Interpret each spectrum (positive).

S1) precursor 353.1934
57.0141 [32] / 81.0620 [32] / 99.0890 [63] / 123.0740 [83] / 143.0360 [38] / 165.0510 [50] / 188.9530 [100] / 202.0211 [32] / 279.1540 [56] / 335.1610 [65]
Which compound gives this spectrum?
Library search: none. No formula scored well. Elutes at 10.0 min.

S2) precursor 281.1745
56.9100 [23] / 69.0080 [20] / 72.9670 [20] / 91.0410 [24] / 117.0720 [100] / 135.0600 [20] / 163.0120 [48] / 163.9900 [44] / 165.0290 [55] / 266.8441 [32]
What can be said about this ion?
Best ion formula, uncertain: C16H25O4+. This spectrum alone may not be enough to confirm it. Elutes at 10.0 min.

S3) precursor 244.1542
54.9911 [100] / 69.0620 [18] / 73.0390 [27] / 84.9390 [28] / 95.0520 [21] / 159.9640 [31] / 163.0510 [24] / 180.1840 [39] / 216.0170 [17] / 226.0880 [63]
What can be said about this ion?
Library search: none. No formula scored well. Elutes at 10.0 min.

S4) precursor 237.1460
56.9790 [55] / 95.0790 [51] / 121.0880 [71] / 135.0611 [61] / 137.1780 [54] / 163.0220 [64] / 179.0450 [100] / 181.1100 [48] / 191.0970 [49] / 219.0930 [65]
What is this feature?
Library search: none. No formula scored well. Elutes at 10.0 min.

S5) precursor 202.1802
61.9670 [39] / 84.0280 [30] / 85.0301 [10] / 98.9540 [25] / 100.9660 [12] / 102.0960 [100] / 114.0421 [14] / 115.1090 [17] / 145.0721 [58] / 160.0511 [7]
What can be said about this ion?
Best ion formula, uncertain: C11H24NO2+. Some main peaks are unassigned, so the spectrum may be mixed. Elutes at 10.0 min.

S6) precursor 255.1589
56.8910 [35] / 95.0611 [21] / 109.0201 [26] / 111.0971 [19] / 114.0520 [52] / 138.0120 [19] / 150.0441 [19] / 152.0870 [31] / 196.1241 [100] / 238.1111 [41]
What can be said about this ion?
Ion formula C14H23O4+; adduct and structure open. This scan alone may not settle the call. Some main peaks are unassigned, so the spectrum may be mixed. Elutes at 10.0 min.

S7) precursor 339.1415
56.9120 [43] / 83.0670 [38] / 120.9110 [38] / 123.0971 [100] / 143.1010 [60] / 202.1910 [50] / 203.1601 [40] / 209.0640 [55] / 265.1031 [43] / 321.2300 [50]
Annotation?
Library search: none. No formula scored well. Elutes at 10.0 min.

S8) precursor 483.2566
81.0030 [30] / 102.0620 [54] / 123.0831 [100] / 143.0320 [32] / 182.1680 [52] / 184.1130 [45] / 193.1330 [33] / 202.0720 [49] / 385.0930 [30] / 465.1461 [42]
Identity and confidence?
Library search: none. No formula scored well. Elutes at 10.0 min.

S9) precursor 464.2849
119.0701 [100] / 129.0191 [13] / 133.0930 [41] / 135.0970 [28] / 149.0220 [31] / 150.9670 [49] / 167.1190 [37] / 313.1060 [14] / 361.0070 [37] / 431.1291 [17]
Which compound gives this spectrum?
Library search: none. No formula scored well. Elutes at 10.0 min.

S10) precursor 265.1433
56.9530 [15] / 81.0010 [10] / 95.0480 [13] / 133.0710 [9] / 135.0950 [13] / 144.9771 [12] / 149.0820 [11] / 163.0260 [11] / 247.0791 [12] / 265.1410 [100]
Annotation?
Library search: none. No formula scored well. Elutes at 10.1 min.

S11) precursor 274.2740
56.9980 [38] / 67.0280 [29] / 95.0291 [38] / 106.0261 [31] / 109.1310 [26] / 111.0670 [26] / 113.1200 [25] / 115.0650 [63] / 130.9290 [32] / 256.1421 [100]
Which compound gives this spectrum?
Best ion formula, uncertain: C16H36NO2+. Elutes at 10.1 min.

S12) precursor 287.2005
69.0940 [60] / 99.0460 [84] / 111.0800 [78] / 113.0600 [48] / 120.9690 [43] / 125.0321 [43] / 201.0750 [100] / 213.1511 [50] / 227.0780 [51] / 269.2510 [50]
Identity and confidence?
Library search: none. No formula scored well. Elutes at 10.1 min.

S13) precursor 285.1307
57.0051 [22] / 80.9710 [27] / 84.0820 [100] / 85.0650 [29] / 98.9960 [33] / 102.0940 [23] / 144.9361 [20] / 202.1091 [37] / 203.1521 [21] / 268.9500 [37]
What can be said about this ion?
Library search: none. No formula scored well. Elutes at 10.1 min.

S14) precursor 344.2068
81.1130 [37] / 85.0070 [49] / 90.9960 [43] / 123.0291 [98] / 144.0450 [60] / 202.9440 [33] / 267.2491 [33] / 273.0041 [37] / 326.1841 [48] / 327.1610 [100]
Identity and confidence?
Best ion formula, uncertain: C17H30NO6+. Some main peaks are unassigned, so the spectrum may be mixed. Elutes at 10.1 min.

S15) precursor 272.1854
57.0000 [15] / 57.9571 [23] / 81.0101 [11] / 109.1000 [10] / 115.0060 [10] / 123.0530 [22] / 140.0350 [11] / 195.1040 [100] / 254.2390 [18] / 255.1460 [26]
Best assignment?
Best ion formula, uncertain: C14H26NO4+. Some main peaks are unassigned, so the spectrum may be mixed. Elutes at 10.1 min.

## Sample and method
Sample origin: Homo sapiens
Acquired on: Orbitrap Eclipse
Method: MS/MS in quadrupole linear ion trap
Material: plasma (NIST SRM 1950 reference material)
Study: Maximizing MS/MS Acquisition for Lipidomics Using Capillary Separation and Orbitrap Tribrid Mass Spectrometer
Keywords: lipidomics, nanoLC, tribrid instrument
Repository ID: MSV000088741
